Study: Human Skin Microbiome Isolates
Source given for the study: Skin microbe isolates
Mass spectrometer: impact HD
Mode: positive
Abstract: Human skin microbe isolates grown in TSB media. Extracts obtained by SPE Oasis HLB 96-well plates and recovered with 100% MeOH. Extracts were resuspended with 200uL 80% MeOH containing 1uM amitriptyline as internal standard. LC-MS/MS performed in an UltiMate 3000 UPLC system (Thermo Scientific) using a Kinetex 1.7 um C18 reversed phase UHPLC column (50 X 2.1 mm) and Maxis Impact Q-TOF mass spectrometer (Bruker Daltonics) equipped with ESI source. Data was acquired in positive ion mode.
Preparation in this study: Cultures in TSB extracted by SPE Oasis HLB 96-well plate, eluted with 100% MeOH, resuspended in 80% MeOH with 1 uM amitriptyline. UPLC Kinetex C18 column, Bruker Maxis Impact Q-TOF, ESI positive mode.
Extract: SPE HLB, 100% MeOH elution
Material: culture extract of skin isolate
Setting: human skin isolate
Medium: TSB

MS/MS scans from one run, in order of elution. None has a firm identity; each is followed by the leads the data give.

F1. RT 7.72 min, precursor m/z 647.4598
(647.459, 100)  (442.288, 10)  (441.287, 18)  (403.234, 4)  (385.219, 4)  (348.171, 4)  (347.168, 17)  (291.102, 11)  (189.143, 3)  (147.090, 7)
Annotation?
Ion formula C42H64O3P+; adduct and structure open. A better scan would help confirm this.

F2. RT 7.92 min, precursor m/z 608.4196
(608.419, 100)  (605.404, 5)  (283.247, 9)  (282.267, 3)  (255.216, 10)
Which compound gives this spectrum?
Tentative composition C31H64NO6P2+. A better scan would help confirm this.

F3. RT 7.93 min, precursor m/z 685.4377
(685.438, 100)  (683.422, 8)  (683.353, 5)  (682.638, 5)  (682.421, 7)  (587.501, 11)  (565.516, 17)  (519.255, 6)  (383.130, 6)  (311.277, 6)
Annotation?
Ion formula C42H63NaO4P+; adduct and structure open. This ion alone may not settle the call.

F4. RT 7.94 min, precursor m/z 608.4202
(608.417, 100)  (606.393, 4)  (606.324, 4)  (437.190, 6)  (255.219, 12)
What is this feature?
Tentative composition C31H64NO6P2+. A better scan would help confirm this.

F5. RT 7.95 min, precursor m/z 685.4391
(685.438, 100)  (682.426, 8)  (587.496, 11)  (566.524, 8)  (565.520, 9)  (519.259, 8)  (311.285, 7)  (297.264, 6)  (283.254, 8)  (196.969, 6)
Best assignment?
Tentative composition C42H63NaO4P+. This ion alone may not settle the call.

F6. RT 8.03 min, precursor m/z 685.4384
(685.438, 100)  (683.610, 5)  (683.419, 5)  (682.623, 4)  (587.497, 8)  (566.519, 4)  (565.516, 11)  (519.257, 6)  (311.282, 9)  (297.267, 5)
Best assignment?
Tentative composition C42H63NaO4P+. This ion alone may not settle the call.

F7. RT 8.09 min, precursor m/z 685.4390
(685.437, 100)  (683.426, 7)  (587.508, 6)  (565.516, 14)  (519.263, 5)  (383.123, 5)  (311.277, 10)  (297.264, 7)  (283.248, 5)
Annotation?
Tentative composition C42H63NaO4P+. This ion alone may not settle the call.

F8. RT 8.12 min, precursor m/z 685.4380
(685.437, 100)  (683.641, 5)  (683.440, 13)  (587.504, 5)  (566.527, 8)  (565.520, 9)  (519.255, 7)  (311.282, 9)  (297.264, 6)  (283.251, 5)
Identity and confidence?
Tentative composition C42H63NaO4P+. This ion alone may not settle the call.

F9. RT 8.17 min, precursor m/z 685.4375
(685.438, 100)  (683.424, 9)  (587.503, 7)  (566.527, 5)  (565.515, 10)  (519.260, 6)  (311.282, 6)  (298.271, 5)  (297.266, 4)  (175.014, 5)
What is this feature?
Tentative composition C42H63NaO4P+. This ion alone may not settle the call.

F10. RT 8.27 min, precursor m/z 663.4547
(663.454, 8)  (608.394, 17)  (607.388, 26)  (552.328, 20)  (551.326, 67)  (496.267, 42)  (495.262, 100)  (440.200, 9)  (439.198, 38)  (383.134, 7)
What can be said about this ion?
Ion formula C42H64O4P+; adduct and structure open. A better scan would help confirm this.

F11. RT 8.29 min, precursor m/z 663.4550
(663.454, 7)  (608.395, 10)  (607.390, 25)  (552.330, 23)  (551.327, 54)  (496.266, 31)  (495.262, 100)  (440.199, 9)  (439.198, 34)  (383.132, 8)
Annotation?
Ion formula C42H64O4P+; adduct and structure open. A better scan would help confirm this.

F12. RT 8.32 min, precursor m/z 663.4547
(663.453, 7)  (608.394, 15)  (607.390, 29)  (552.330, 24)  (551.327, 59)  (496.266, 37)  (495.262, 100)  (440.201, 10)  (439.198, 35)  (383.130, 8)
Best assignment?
Ion formula C42H64O4P+; adduct and structure open. A better scan would help confirm this.

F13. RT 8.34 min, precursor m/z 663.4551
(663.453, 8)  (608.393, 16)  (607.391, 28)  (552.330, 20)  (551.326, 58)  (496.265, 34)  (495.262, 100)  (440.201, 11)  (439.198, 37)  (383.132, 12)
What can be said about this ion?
Ion formula C42H64O4P+; adduct and structure open. A better scan would help confirm this.

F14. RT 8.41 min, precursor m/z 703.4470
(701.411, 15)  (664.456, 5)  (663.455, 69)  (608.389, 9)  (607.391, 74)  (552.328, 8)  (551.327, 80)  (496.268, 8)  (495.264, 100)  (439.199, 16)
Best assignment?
Tentative composition C42H65NaO5P+.
Annotated peaks: 663.455: C42H64O4P+ loss of HNaO; 607.391: C38H56O4P+ loss of C4H9NaO

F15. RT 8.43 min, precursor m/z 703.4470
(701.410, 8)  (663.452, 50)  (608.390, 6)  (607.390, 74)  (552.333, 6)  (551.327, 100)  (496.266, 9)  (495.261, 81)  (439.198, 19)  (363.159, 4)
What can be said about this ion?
Tentative composition C42H65NaO5P+.

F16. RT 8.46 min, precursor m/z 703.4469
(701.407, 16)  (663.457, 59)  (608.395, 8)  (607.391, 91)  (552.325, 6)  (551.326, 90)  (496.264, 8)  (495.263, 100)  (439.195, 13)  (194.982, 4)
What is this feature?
Tentative composition C42H65NaO5P+.
Annotated peaks: 607.391: C38H56O4P+ loss of C4H9NaO; 551.326: C32H49NaO4P+; 495.263: C28H41NaO4P+; 194.982: C6H5NaO4P+

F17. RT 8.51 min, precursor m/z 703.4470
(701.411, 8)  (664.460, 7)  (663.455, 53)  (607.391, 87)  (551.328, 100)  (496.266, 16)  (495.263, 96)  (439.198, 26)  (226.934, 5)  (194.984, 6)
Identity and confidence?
Tentative composition C42H65NaO5P+.
Annotated peaks: 663.455: C42H64O4P+ loss of HNaO; 607.391: C38H56O4P+ loss of C4H9NaO; 551.328: C34H48O4P+; 495.263: C28H41NaO4P+

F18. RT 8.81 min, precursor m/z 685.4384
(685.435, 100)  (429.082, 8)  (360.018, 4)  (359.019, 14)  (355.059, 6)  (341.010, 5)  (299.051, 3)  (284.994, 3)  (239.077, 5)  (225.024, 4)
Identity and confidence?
Tentative composition C42H63NaO4P+. This ion alone may not settle the call.

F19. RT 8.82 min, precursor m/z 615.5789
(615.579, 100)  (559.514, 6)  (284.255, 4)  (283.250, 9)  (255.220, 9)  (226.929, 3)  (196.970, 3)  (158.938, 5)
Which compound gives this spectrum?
Tentative composition C38H76N2NaO2+. A better scan would help confirm this.

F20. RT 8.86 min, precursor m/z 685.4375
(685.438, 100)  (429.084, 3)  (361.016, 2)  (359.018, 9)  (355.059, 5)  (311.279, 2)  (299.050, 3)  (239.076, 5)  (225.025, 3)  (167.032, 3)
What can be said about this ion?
Tentative composition C42H63NaO4P+. This ion alone may not settle the call.

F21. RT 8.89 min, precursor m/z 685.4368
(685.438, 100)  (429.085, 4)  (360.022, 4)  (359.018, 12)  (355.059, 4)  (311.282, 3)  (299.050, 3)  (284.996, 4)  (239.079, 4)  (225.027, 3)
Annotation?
Ion formula C42H63NaO4P+; adduct and structure open. This ion alone may not settle the call.

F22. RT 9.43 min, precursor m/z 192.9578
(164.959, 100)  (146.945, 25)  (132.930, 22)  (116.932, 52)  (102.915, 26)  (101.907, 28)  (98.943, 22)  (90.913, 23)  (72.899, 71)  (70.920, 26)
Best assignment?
Reads as inorganic or metal-containing ion.

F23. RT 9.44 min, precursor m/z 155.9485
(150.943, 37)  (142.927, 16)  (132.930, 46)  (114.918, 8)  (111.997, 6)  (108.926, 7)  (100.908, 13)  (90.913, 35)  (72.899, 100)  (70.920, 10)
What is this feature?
Reads as inorganic or metal-containing ion.

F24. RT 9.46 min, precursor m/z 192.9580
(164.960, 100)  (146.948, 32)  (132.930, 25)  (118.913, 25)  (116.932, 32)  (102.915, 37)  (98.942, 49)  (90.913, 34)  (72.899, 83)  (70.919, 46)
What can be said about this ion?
Reads as inorganic or metal-containing ion.

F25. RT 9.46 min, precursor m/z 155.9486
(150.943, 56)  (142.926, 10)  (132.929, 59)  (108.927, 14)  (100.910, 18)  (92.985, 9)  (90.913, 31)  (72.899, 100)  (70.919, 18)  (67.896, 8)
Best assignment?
Reads as inorganic or metal-containing ion.

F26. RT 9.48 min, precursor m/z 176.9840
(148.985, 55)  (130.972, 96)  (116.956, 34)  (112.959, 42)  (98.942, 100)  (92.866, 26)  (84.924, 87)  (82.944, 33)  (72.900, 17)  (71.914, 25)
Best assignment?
Reads as inorganic or metal-containing ion.

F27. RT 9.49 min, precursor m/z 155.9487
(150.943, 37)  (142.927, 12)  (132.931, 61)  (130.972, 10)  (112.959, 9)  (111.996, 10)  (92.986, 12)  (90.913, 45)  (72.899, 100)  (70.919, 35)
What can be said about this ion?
Reads as inorganic or metal-containing ion.

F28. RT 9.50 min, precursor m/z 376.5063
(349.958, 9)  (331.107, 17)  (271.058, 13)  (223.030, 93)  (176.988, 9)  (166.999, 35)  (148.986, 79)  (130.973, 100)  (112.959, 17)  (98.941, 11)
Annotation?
Reads as inorganic or metal-containing ion. A better scan would help confirm this.

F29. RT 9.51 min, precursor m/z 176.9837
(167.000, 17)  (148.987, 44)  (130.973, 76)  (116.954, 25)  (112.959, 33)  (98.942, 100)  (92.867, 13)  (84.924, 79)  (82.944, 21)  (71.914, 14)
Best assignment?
Reads as inorganic or metal-containing ion.

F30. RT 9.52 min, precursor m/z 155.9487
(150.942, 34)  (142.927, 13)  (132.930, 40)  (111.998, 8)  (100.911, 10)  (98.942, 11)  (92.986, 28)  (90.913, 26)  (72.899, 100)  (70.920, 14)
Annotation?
Reads as inorganic or metal-containing ion.
